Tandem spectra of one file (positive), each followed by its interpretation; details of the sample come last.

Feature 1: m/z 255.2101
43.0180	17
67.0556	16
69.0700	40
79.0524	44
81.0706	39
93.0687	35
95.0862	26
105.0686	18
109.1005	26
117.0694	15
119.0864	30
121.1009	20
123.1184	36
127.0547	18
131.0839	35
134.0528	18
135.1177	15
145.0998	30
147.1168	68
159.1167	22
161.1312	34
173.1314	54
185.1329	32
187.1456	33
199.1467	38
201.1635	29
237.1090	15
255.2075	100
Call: Precursor loses C4H8 to 199.1467. Small ions: 173.1314 C13H17+, 159.1167 C12H15+, 147.1168 C11H15+, 121.1009 C9H13+, 117.0694 C9H9+, 109.1005 C8H13+, 69.0700 C5H9+, 43.0180 C2H3O+.

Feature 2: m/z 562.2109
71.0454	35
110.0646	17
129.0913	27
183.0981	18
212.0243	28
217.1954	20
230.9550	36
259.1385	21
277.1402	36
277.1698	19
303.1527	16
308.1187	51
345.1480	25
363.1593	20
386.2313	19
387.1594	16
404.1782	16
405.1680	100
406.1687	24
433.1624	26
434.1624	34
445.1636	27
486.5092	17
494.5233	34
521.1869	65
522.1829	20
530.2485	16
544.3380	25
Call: Small ions: 129.0913 C7H13O2+.

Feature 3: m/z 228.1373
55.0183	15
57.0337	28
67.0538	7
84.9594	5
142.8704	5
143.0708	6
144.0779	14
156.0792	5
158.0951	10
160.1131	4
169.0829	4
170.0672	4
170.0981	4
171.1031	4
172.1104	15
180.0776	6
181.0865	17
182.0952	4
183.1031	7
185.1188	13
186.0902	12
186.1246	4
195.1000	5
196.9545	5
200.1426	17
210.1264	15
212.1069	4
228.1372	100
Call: Precursor loses H2O to 210.1264, CO to 200.1426, C3H6 to 186.0902, C2H6O to 182.0952. Small ions: 67.0538 C5H7+, 57.0337 C3H5O+, 55.0183 C3H3O+.

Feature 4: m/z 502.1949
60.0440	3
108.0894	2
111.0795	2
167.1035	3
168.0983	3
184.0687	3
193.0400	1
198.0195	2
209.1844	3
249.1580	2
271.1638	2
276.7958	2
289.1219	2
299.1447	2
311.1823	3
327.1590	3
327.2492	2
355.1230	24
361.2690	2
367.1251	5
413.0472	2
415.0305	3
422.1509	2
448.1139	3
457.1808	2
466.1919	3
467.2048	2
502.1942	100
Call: Small ions: 60.0440 C2H6NO+.

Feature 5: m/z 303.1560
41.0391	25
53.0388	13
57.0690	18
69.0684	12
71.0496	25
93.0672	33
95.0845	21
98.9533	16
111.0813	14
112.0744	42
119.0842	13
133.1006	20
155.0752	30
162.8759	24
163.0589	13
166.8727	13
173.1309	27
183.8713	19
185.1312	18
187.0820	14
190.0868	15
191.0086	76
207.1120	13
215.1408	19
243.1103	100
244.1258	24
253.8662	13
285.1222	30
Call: Tentative composition C16H24NaO4+. Much of the strong signal is not assigned to this ion.

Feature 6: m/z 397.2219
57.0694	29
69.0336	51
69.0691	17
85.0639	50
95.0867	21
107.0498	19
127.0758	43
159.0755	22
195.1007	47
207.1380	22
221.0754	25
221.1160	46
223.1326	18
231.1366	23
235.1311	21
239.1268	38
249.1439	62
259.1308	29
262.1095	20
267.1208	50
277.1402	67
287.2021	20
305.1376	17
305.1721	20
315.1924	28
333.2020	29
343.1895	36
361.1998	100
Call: Ion C21H33O7+, likely [M+H]+ of C21H32O7; structure open.

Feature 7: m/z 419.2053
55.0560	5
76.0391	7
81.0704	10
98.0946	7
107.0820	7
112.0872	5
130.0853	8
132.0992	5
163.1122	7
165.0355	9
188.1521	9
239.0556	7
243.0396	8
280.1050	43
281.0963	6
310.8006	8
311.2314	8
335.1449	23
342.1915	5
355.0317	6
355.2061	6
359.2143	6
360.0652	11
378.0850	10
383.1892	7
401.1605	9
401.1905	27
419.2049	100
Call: Tentative composition C23H31O7+.

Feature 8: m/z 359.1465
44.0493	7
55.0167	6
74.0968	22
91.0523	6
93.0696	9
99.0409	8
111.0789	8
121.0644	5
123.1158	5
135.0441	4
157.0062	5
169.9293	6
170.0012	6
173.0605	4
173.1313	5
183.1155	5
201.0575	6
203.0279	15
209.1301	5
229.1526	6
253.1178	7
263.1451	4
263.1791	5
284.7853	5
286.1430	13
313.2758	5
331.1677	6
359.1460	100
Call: Precursor loses C6H8O6 to 183.1155. Small ions: 121.0644 C8H9O+, 93.0696 C7H9+, 74.0968 C4H12N+, 44.0493 C2H6N+.

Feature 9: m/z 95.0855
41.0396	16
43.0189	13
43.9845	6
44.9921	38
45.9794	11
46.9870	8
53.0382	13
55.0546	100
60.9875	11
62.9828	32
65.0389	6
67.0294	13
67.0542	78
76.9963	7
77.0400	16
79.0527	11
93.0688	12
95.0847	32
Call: Tentative composition C7H11+. The call may need more than this one scan. Estimated probability 0.84.
Annotated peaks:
- m/z 95.0847 precursor
- m/z 67.0542 C5H7+
- m/z 65.0389 C5H5+
- m/z 55.0546 C4H7+
- m/z 53.0382 C4H5+

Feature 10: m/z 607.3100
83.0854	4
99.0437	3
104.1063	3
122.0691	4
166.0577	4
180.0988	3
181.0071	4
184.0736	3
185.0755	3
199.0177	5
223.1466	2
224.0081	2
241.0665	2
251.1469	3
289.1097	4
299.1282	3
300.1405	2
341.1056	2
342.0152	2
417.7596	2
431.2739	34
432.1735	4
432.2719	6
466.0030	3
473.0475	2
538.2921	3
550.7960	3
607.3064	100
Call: Small ions: 104.1063 C5H14NO+, 99.0437 C5H7O2+, 83.0854 C6H11+.

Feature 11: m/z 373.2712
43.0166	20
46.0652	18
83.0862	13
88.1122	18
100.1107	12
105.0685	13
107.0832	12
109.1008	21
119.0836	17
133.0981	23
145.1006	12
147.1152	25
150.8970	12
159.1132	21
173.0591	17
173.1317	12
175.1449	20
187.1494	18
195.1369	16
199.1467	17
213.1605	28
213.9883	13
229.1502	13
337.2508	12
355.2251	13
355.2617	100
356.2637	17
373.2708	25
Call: Precursor loses H2O to 355.2617, 2 H2O to 337.2508. Small ions: 173.1317 C13H17+, 145.1006 C11H13+, 109.1008 C8H13+, 88.1122 C5H14N+, 46.0652 C2H8N+.

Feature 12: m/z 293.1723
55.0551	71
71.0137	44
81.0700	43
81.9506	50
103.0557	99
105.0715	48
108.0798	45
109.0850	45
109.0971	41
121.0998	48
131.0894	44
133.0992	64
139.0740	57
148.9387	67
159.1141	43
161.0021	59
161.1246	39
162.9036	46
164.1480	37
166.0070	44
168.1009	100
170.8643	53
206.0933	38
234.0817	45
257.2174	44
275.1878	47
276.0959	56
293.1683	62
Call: Small ions: 81.0700 C6H9+.

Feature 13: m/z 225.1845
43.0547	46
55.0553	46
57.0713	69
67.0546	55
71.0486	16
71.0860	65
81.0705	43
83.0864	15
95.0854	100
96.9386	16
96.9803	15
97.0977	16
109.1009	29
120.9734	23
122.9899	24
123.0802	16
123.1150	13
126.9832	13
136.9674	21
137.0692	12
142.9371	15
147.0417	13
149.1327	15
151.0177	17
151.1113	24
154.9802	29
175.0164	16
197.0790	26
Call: Composition C14H25O2+; not identified further.

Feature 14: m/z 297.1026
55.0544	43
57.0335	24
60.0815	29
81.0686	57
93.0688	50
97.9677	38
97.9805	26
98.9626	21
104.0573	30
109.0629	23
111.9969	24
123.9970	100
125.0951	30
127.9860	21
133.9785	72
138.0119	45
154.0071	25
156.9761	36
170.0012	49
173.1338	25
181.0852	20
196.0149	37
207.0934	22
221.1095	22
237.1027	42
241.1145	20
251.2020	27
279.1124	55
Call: Small ions: 57.0335 C3H5O+, 55.0544 C4H7+.

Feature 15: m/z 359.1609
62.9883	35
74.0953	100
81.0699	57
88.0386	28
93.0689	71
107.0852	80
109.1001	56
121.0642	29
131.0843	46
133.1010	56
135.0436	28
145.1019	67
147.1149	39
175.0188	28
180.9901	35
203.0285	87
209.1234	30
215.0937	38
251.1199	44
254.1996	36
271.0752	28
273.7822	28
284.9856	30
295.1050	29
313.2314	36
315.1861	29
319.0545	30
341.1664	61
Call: Small ions: 133.1010 C10H13+, 107.0852 C8H11+, 88.0386 C3H6NO2+, 81.0699 C6H9+.

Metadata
Organism: Homo sapiens
MS platform: 6545 Q-TOF LC/MS
Data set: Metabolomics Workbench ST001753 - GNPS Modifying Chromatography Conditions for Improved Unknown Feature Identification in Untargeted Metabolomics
